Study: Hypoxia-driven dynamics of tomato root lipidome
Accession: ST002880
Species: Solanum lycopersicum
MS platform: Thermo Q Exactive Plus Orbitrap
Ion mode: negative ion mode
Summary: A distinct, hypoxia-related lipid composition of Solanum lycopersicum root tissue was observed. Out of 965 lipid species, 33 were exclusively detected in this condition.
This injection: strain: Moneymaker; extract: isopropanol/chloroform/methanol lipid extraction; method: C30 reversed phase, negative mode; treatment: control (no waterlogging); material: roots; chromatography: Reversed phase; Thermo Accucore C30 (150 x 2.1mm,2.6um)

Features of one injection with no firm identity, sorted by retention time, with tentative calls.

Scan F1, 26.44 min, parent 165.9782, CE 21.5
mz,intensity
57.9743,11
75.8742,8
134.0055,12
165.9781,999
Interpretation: Reads as inorganic or metal-containing ion. This scan alone may not settle the call.

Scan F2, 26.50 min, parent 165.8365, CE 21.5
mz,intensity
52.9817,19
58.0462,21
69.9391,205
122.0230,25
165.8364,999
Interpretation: Reads as inorganic or metal-containing ion. The spectrum may be mixed.

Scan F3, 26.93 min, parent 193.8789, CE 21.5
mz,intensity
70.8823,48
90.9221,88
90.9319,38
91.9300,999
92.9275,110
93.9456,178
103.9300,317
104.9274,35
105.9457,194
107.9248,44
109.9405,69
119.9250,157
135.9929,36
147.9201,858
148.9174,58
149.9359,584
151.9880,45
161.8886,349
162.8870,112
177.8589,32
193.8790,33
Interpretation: Reads as inorganic or metal-containing ion. The spectrum may be mixed.

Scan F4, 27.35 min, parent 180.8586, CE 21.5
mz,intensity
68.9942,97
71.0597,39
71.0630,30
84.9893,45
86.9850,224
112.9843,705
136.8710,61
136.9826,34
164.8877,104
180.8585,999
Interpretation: Reads as inorganic or metal-containing ion. The spectrum may be mixed.

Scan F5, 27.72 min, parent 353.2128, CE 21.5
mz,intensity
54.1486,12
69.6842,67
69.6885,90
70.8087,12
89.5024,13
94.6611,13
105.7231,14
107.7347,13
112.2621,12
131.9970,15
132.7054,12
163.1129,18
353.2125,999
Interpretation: Ion formula probably C23H29O3-. This scan alone may not settle the call.

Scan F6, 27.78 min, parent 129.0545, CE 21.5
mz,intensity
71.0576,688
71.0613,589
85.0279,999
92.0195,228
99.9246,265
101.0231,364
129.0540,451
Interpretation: Neutral losses: C2H4 to 101.0231. The spectrum may be mixed.

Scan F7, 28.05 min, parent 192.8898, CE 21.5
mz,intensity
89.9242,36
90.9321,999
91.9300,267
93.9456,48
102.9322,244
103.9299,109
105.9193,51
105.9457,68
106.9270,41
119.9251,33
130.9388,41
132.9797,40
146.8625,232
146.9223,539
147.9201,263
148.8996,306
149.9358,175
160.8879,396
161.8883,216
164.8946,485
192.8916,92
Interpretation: Reads as inorganic or metal-containing ion. The spectrum may be mixed.

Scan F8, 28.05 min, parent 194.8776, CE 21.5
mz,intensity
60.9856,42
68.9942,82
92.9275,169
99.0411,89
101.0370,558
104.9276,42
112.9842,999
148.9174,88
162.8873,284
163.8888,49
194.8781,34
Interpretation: Reads as inorganic or metal-containing ion. The spectrum may be mixed.

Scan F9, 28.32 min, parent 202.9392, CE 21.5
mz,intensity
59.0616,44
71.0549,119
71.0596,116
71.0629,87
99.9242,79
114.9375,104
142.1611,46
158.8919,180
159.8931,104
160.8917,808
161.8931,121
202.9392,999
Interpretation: Reads as inorganic or metal-containing ion.

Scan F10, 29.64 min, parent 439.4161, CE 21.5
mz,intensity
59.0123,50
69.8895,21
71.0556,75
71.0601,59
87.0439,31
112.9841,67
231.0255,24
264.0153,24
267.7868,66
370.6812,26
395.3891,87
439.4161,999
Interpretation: Ion formula probably C28H55O3-.

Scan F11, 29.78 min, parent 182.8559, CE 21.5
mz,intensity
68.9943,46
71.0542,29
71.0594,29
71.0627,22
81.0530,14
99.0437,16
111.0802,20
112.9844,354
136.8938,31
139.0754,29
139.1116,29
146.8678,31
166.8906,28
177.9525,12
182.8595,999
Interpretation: Reads as inorganic or metal-containing ion. The spectrum may be mixed.

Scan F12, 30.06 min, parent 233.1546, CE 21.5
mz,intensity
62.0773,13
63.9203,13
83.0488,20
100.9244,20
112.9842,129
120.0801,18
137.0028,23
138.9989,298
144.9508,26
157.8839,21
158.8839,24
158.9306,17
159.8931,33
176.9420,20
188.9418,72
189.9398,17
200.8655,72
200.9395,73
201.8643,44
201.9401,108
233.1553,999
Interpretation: Ion formula probably C15H21O2-. This ion alone may not settle the call. The spectrum may be mixed.

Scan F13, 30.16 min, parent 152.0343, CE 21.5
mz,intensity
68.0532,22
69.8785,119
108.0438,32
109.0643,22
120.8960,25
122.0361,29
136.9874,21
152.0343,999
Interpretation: Neutral losses: CO2 to 108.0438.

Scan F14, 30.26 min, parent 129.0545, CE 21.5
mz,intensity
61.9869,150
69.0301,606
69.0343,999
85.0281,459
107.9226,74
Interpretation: Neutral losses: C2H4O2 to 69.0343. The spectrum may be mixed.

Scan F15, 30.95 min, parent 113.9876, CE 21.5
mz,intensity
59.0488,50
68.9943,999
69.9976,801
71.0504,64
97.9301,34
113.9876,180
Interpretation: Neutral losses: CO2 to 69.9976.

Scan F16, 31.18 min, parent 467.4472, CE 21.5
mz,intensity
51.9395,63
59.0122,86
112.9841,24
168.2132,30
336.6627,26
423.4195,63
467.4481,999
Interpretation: Ion formula probably C30H59O3-.
